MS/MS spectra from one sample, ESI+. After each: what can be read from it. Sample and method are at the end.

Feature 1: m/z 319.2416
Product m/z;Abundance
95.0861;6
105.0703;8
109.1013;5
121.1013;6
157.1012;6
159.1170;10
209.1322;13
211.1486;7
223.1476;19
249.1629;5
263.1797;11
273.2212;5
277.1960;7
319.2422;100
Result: Neutral losses: C3H6 to 277.1960, C4H8 to 263.1797. Ion formula probably C24H31+. (p = 0.77). tR 5.3 min.

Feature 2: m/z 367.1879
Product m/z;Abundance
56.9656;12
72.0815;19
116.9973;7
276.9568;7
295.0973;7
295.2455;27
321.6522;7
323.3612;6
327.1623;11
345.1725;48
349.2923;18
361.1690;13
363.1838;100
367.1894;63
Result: Ion formula probably C21H28NaO4+. A better scan would help confirm this. Some main peaks are unassigned, so the spectrum may be mixed. tR 5.2 min.

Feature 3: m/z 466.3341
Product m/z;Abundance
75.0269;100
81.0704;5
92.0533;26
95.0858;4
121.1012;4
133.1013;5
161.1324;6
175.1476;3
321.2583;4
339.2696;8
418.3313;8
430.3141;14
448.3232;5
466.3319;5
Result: Neutral losses: 2 H2O to 430.3141. Tentatively CSCCNC(=O)CCC(C)C1CCC2C3CCC4CC(O)CCC4(C)C3CC(O)C12C or a related isomer (C27H47NO3S, [M+H]+). Class: Steroids and steroid derivatives. (p = 0.52). tR 5.3 min.
Chance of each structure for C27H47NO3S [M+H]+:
  CSCCNC(=O)CCC(C)C1CCC2C3CCC4CC(O)CCC4(C)C3CC(O)C12C, p=31%
  CSCCNC(=O)CCC(C)C1CCC2C3C(O)CC4CC(O)CCC4(C)C3CCC12C, p=19%
  none of these, p=50%

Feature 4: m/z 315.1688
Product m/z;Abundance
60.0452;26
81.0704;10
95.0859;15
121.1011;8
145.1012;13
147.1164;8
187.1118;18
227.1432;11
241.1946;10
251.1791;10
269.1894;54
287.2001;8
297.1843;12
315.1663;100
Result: Fragments with one fitting formula: 147.1164 C11H15+, 145.1012 C11H13+, 121.1011 C9H13+, 95.0859 C7H11+, 81.0704 C6H9+. Formula: undetermined. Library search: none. tR 5.2 min.

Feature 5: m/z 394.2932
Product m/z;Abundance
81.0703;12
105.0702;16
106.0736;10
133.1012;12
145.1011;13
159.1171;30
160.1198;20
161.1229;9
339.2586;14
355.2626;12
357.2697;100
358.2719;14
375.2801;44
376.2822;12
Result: Fragments with one fitting formula: 159.1171 C12H15+, 145.1011 C11H13+, 133.1012 C10H13+, 105.0702 C8H9+, 81.0703 C6H9+. Formula: undetermined. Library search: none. tR 5.3 min.

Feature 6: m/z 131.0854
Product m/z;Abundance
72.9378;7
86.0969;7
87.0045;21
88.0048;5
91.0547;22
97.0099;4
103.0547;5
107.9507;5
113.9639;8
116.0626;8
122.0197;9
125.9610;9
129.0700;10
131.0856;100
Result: Neutral losses: C2H4 to 103.0547. Fragments with one fitting formula: 129.0700 C10H9+, 103.0547 C8H7+, 91.0547 C7H7+. Commonly read as 91.0547 (benzyl or tropylium), though other structures fit. Formula: undetermined. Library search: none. tR 5.3 min.

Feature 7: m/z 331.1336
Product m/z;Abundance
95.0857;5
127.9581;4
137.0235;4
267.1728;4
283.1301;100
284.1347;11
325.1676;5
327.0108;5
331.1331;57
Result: Neutral losses: CH4S to 283.1301. Fragments with one fitting formula: 95.0857 C7H11+. Formula: undetermined. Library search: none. tR 5.3 min.

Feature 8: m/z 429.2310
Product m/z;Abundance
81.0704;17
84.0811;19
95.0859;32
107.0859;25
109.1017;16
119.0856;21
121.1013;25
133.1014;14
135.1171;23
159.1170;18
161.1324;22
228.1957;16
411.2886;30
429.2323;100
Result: Fragments with one fitting formula: 161.1324 C12H17+, 135.1171 C10H15+, 121.1013 C9H13+, 107.0859 C8H11+, 95.0859 C7H11+. Formula: undetermined. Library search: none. tR 5.3 min.

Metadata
Organism: Rattus norvegicus
Acquired on: Q Exactive
Study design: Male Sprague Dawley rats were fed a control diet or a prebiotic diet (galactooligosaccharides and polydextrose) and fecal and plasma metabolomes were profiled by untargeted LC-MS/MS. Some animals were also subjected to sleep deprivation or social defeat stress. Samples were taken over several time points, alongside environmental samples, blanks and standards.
Sample metadata: method: C18 reverse phase, positive mode, Q Exactive; time: time point 2; latitude and longitude as deposited: 42.06 N, 87.67 W; strain: Sprague Dawley; extract: methanol-water methanol-water (1:1); material: feces; treatment: control diet
Project: ONR Primary - Stool and Plasma
